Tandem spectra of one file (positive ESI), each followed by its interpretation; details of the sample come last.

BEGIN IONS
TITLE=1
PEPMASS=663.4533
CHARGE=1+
607.391 19 C38H56O4P+ (loss of C4H8)
551.328 71 C34H48O4P+
495.265 100 C30H40O4P+
439.203 14 C26H32O4P+
END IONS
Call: Tentatively Tris(2,4-di-tert-butylphenyl)phosphate, CC(C)(C)c1ccc(OP(=O)(Oc2ccc(C(C)(C)C)cc2C(C)(C)C)Oc2ccc(C(C)(C)C)cc2C(C)(C)C)c(C(C)(C)C)c1 (C42H63O4P, [M+H]+). Likely class: Organic phosphoric acids and derivatives. (p = 0.54). Elutes at 83.8 min.
Ranked candidates for C42H63O4P [M+H]+: Tris(2,4-di-tert-butylphenyl)phosphate, CC(C)(C)c1ccc(OP(=O)(Oc2ccc(C(C)(C)C)cc2C(C)(C)C)Oc2ccc(C(C)(C)C)cc2C(C)(C)C)c(C(C)(C)C)c1 (0.54); tris(3,5-ditert-butylphenyl) phosphate, CC(C)(C)c1cc(OP(=O)(Oc2cc(C(C)(C)C)cc(C(C)(C)C)c2)Oc2cc(C(C)(C)C)cc(C(C)(C)C)c2)cc(C(C)(C)C)c1 (0.04); other (0.42)

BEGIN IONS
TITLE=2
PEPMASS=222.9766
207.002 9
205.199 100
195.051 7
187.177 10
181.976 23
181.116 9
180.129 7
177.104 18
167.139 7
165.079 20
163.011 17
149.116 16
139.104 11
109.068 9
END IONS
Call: Likely inorganic or metal-containing ion. A better scan would help confirm this. (p = 0.78). Elutes at 83.9 min.

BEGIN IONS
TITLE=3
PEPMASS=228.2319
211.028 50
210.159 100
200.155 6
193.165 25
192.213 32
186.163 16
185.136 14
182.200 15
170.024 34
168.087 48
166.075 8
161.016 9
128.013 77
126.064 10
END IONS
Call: Ion formula probably C14H30NO+. A better scan would help confirm this. Some main peaks are unassigned, so the spectrum may be mixed. Elutes at 84.0 min.

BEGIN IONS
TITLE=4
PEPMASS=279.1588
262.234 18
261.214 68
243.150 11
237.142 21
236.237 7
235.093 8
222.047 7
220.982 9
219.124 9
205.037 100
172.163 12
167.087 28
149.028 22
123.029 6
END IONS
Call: Composition C16H23O4+; not identified further. A better scan would help confirm this. Some main peaks are unassigned, so the spectrum may be mixed. Elutes at 84.0 min.

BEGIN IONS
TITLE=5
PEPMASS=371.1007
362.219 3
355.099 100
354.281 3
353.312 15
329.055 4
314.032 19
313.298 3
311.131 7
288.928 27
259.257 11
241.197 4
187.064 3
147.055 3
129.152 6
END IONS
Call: Likely siloxane background ion. A better scan would help confirm this. (p = 0.93). Elutes at 84.0 min.

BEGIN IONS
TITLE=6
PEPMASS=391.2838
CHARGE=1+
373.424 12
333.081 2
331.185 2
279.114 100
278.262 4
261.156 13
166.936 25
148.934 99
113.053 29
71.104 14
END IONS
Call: Ion formula probably C24H39O4+. A better scan would help confirm this. Some main peaks are unassigned, so the spectrum may be mixed. Elutes at 84.1 min.

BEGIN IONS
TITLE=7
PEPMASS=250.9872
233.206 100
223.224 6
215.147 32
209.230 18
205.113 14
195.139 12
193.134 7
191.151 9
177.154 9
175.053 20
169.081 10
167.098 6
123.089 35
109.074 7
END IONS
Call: Likely inorganic or metal-containing ion. A better scan would help confirm this. (p = 0.78). Elutes at 84.2 min.

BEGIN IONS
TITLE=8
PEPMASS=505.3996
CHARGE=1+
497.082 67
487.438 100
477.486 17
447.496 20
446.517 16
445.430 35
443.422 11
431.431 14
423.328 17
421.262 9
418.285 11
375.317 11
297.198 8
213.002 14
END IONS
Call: Ion formula probably C30H53N2O4+. A better scan would help confirm this. Some main peaks are unassigned, so the spectrum may be mixed. Elutes at 84.2 min.

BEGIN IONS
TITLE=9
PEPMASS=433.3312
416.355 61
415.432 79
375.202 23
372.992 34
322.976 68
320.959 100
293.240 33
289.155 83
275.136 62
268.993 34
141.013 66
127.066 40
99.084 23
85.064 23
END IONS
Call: Ion formula probably C27H45O4+. A better scan would help confirm this. Some main peaks are unassigned, so the spectrum may be mixed. Elutes at 84.3 min.

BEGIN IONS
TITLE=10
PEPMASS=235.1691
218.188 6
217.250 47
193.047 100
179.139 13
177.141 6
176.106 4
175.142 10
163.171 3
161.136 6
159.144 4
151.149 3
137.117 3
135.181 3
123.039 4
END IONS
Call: Ion formula probably C15H23O2+. A better scan would help confirm this. Some main peaks are unassigned, so the spectrum may be mixed. Elutes at 84.3 min.

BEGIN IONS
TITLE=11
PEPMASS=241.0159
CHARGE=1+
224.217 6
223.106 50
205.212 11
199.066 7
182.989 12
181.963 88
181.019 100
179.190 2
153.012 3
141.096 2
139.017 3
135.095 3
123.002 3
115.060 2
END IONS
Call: Likely inorganic or metal-containing ion. A better scan would help confirm this. (p = 0.78). Elutes at 84.3 min.

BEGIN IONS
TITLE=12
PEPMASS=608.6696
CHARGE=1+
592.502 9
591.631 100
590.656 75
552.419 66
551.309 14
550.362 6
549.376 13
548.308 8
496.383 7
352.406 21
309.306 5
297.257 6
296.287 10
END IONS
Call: Ion formula probably C41H86NO+. Elutes at 84.4 min.

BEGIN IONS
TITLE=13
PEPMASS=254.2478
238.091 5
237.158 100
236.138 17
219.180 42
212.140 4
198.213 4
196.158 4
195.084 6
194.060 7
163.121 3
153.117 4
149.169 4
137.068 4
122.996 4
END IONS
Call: Composition C16H32NO+; not identified further. A better scan would help confirm this. Some main peaks are unassigned, so the spectrum may be mixed. Elutes at 84.5 min.

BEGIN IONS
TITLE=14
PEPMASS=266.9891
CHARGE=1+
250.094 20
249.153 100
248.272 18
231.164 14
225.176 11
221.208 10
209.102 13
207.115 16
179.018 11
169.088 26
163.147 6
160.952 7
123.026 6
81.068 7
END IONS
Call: Likely inorganic or metal-containing ion. A better scan would help confirm this. (p = 0.78). Elutes at 84.5 min.

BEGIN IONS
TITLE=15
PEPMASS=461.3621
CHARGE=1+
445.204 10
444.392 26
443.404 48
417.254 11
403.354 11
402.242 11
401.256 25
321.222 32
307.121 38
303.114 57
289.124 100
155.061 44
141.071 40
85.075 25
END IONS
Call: Ion formula probably C29H49O4+. A better scan would help confirm this. Some main peaks are unassigned, so the spectrum may be mixed. Elutes at 84.6 min.

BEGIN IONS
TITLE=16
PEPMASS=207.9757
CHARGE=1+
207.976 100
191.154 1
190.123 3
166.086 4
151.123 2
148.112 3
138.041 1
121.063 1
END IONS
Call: Unknown. Elutes at 84.6 min.

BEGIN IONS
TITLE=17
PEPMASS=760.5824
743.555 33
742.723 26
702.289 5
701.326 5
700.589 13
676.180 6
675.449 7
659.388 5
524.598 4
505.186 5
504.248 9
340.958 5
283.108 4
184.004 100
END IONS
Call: Ion formula probably C42H83NO8P+. A better scan would help confirm this. Elutes at 84.7 min.

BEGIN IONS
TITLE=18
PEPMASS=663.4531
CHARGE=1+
663.455 2 C42H64O4P+ precursor
607.390 19 C38H56O4P+ (loss of C4H8)
551.328 68 C34H48O4P+
495.265 100 C30H40O4P+
439.203 14 C26H32O4P+
END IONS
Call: Tentatively Tris(2,4-di-tert-butylphenyl)phosphate, CC(C)(C)c1ccc(OP(=O)(Oc2ccc(C(C)(C)C)cc2C(C)(C)C)Oc2ccc(C(C)(C)C)cc2C(C)(C)C)c(C(C)(C)C)c1 (C42H63O4P, [M+H]+). Likely class: Organic phosphoric acids and derivatives. (p = 0.54). Elutes at 84.8 min.
Ranked candidates for C42H63O4P [M+H]+: Tris(2,4-di-tert-butylphenyl)phosphate, CC(C)(C)c1ccc(OP(=O)(Oc2ccc(C(C)(C)C)cc2C(C)(C)C)Oc2ccc(C(C)(C)C)cc2C(C)(C)C)c(C(C)(C)C)c1 (0.54); tris(3,5-ditert-butylphenyl) phosphate, CC(C)(C)c1cc(OP(=O)(Oc2cc(C(C)(C)C)cc(C(C)(C)C)c2)Oc2cc(C(C)(C)C)cc(C(C)(C)C)c2)cc(C(C)(C)C)c1 (0.04); other (0.42)

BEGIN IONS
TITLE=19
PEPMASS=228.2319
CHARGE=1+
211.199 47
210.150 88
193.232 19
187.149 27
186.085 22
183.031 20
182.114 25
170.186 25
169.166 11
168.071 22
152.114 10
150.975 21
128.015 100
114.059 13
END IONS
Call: Ion formula probably C14H30NO+. Some main peaks are unassigned, so the spectrum may be mixed. Elutes at 85.0 min.

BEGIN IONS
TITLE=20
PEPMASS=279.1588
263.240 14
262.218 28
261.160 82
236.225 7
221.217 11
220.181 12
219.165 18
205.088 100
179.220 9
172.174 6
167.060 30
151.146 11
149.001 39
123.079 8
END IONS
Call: Composition C16H23O4+; not identified further. A better scan would help confirm this. Some main peaks are unassigned, so the spectrum may be mixed. Elutes at 85.0 min.

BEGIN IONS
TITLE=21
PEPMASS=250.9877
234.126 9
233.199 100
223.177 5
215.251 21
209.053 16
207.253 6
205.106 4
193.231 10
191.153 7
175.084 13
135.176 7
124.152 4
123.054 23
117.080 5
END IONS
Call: Likely inorganic or metal-containing ion. A better scan would help confirm this. (p = 0.78). Elutes at 85.2 min.

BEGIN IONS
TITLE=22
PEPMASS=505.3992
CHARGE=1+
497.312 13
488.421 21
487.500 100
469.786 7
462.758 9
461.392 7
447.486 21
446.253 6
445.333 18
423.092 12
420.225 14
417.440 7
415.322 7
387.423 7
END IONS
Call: Ion formula probably C30H53N2O4+. A better scan would help confirm this. Elutes at 85.3 min.

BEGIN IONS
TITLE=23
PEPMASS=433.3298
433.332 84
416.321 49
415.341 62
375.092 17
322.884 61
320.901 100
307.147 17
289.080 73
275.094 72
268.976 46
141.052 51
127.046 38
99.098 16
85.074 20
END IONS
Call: Ion formula probably C27H45O4+. A better scan would help confirm this. Some main peaks are unassigned, so the spectrum may be mixed. Elutes at 85.3 min.

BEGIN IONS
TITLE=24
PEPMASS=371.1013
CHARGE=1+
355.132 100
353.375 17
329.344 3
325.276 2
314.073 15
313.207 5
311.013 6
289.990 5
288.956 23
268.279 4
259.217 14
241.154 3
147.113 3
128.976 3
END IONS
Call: Likely siloxane background ion. A better scan would help confirm this. (p = 0.93). Elutes at 85.4 min.

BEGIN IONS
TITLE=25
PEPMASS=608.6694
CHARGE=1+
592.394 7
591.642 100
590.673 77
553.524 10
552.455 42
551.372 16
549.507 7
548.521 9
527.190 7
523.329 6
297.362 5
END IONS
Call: Ion formula probably C41H86NO+. Elutes at 85.4 min.

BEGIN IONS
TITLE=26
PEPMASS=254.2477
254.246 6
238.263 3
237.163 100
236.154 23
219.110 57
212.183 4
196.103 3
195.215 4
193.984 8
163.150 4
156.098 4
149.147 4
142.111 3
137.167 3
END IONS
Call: Ion formula probably C16H32NO+. A better scan would help confirm this. Some main peaks are unassigned, so the spectrum may be mixed. Elutes at 85.5 min.

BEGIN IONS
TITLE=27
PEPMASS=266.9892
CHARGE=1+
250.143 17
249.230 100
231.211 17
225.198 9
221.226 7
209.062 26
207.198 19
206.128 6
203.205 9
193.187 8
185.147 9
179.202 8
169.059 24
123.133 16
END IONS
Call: Likely inorganic or metal-containing ion. A better scan would help confirm this. (p = 0.78). Elutes at 85.5 min.

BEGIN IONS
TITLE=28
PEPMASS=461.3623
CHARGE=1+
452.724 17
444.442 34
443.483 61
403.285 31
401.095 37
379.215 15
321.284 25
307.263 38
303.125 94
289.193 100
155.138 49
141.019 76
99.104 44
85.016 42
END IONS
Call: Ion formula probably C29H49O4+. A better scan would help confirm this. Some main peaks are unassigned, so the spectrum may be mixed. Elutes at 85.6 min.

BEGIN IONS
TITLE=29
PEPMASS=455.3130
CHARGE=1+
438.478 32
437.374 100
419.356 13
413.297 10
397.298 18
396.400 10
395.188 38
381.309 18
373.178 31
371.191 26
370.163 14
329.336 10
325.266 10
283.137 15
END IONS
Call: Ion formula probably C27H44NaO4+. Another ion of the same compound would help confirm this. Elutes at 85.7 min.

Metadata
Species: Homo sapiens
Instrument: LTQ Orbitrap Velos
Sample metadata: material: Calu-3 2B4 cells; treatment: MERS-CoV expressing RFP infection; method: lipidomics, positive mode; time: 18 hours
Title: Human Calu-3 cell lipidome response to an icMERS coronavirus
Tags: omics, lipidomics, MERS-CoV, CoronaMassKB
